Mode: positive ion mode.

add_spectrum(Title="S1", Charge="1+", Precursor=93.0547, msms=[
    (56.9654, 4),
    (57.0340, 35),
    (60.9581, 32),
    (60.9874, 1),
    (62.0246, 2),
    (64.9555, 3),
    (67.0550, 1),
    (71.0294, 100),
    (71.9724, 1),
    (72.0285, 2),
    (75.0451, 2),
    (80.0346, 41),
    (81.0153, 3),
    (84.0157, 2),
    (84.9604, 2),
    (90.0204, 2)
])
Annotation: Composition C3H9O3+; not identified further. Some main peaks are unassigned, so the spectrum may be mixed. Observed at 1.1 min.

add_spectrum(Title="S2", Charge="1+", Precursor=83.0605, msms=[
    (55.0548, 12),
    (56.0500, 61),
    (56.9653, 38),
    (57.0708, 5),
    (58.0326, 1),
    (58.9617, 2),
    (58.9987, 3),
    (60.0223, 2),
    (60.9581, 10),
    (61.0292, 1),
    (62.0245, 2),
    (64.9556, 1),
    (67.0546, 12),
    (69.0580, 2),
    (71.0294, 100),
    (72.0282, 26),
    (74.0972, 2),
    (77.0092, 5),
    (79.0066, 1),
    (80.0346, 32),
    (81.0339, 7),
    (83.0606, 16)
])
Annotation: Best ion formula, uncertain: C4H7N2+. This spectrum alone may not be enough to confirm it. Some main peaks are unassigned, so the spectrum may be mixed. Observed at 1.1 min.

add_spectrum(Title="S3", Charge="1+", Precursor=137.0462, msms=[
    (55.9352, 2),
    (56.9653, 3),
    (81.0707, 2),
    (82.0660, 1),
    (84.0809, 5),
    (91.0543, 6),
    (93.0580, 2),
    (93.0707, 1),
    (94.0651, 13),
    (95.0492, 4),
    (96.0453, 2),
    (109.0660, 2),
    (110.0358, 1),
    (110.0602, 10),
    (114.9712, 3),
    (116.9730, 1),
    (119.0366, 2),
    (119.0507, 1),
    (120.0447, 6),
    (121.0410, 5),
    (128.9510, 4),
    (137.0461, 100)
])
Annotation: Best ion formula, uncertain: C5H5N4O+. This scan alone may not settle the call. Observed at 1.0 min.

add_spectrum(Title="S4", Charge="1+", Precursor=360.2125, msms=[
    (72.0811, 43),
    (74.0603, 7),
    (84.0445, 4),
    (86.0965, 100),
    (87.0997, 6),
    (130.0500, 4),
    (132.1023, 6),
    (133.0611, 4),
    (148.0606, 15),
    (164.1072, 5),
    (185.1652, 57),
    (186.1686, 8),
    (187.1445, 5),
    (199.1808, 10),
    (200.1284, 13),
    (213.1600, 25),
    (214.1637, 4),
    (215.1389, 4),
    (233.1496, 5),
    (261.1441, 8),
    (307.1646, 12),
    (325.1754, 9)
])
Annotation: [M+H]+ of C16H29N3O6; a weak lead is Leu-Val-Glu, CC(C)CC(N)C(=O)NC(C(=O)NC(CCC(=O)O)C(=O)O)C(C)C or something close to it. Class: Polypeptides. Estimated probability 0.51. Observed at 1.1 min.
Peak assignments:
  325.1754 C16H25N2O5+ (loss of H2O + NH3)
  307.1646 C16H23N2O4+ (loss of 2 H2O + NH3)
  261.1441 C11H21N2O5+ (loss of C5H9NO)
  233.1496 C10H21N2O4+
  215.1389 C10H19N2O3+
  213.1600 C11H21N2O2+
  200.1284 C10H18NO3+
  199.1808 C11H23N2O+
  187.1445 C9H19N2O2+
  185.1652 C10H21N2O+
  164.1072 C10H14NO+
  148.0606 C5H10NO4+
  133.0611 C4H9N2O3+
  132.1023 C6H14NO2+
  86.0965 C5H12N+
  74.0603 C3H8NO+
  72.0811 C4H10N+
Chance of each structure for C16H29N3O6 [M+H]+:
  Leu-Val-Glu, CC(C)CC(N)C(=O)NC(C(=O)NC(CCC(=O)O)C(=O)O)C(C)C (0.08)
  Val-Leu-Glu, CC(C)CC(NC(=O)C(N)C(C)C)C(=O)NC(CCC(=O)O)C(=O)O (0.06)
  none of these (0.86)

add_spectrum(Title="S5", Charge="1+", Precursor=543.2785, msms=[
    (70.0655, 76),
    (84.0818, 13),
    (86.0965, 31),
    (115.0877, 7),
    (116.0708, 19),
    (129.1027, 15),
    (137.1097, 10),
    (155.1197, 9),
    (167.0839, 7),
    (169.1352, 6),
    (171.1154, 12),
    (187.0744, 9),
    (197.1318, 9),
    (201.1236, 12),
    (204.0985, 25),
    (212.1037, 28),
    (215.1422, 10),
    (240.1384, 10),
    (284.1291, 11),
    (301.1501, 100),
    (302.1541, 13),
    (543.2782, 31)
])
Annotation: C23H39N6O9+; most likely C23H38N6O9 as [M+H]+. No structure assigned. Estimated probability 0.88. Observed at 1.1 min.
Peak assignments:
  543.2782 C23H39N6O9+ (precursor)
  284.1291 C17H18NO3+
  240.1384 C16H18NO+
  215.1422 C15H19O+
  212.1037 C9H14N3O3+
  204.0985 C7H14N3O4+
  201.1236 C9H17N2O3+
  197.1318 C15H17+
  129.1027 C6H13N2O+
  116.0708 C5H10NO2+
  115.0877 C5H11N2O+
  86.0965 C5H12N+
  84.0818 C5H10N+
  70.0655 C4H8N+

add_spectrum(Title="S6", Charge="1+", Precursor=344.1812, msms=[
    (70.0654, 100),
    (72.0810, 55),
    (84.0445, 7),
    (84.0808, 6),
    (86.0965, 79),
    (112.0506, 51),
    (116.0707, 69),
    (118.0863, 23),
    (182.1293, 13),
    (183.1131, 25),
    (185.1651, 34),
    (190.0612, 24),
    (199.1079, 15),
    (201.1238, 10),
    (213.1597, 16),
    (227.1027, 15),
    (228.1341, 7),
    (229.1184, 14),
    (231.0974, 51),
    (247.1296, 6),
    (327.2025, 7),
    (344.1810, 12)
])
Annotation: [M+H]+ of C15H25N3O6; a weak lead is Leu-Asp-Pro, CC(C)CC(N)C(=O)NC(CC(=O)O)C(=O)N1CCCC1C(=O)O or something close to it. Estimated probability 0.52. Observed at 1.0 min.
Peak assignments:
  344.1810 C15H26N3O6+ (precursor)
  247.1296 C10H19N2O5+ (loss of C5H7NO)
  231.0974 C9H15N2O5+
  229.1184 C10H17N2O4+
  228.1341 C10H18N3O3+
  227.1027 C10H15N2O4+
  213.1597 C11H21N2O2+
  201.1238 C9H17N2O3+
  199.1079 C9H15N2O3+
  185.1651 C10H21N2O+
  183.1131 C9H15N2O2+
  182.1293 C9H16N3O+
  118.0863 C5H12NO2+
  116.0707 C5H10NO2+
  112.0506 C4H6N3O+
  86.0965 C5H12N+
  84.0808 C5H10N+
  84.0445 C4H6NO+
  72.0810 C4H10N+
  70.0654 C4H8N+
Chance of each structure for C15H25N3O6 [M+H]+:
  Leu-Asp-Pro, CC(C)CC(N)C(=O)NC(CC(=O)O)C(=O)N1CCCC1C(=O)O (0.18)
  Ile-Asp-Pro, CCC(C)C(N)C(=O)NC(CC(=O)O)C(=O)N1CCCC1C(=O)O (0.08)
  none of these (0.74)

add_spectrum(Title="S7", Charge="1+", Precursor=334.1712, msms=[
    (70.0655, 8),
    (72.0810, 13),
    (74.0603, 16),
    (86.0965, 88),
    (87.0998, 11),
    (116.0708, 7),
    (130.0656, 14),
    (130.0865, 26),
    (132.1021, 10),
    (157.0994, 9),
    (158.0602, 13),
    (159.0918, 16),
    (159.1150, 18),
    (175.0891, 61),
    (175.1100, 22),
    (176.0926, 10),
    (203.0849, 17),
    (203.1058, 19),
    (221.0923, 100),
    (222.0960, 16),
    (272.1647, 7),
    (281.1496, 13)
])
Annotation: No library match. No formula scored well. By mass alone: 159.0918 C10H11N2+, 130.0656 C9H8N+, 116.0708 C5H10NO2+, 86.0965 C5H12N+, 74.0603 C3H8NO+, 72.0810 C4H10N+, 70.0655 C4H8N+. Often a marker: 159.0918 (tryptophan immonium), 86.0965 (leucine or isoleucine immonium); isomers are possible. Observed at 1.2 min.

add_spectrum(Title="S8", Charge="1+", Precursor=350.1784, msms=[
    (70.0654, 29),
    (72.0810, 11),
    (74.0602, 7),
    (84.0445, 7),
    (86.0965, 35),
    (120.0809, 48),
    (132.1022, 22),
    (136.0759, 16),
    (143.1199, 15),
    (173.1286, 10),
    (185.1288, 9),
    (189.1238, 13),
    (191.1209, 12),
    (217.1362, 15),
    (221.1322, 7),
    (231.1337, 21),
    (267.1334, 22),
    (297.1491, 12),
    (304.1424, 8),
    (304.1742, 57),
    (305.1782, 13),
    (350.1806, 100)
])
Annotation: Best ion formula, uncertain: C15H28NO8+. This scan alone may not settle the call. Estimated probability 0.54. Observed at 1.0 min.
Peak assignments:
  350.1806 C15H28NO8+ (precursor)
  304.1742 C14H26NO6+ (loss of CH2O2)
  136.0759 C8H10NO+
  132.1022 C6H14NO2+
  120.0809 C8H10N+
  86.0965 C5H12N+
  84.0445 C4H6NO+
  74.0602 C3H8NO+
  72.0810 C4H10N+
  70.0654 C4H8N+

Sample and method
Organism or sample type: Mus musculus
MS platform: Q-Exactive
Preparation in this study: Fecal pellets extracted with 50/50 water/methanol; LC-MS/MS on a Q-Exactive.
Run details: latitude and longitude as deposited: 32.84 N, 117.26 W; extract: 50/50 water/methanol; setting: In chamber; treatment: intermittent hypoxia (IHH); dose: 4 weeks; material: feces; medium: high-fat diet; cage: 9; time: collection 2; genotype: LDLR knockout
Title: Mouse Fecal Metabolites
Keywords: Mouse, Fecal, Feces
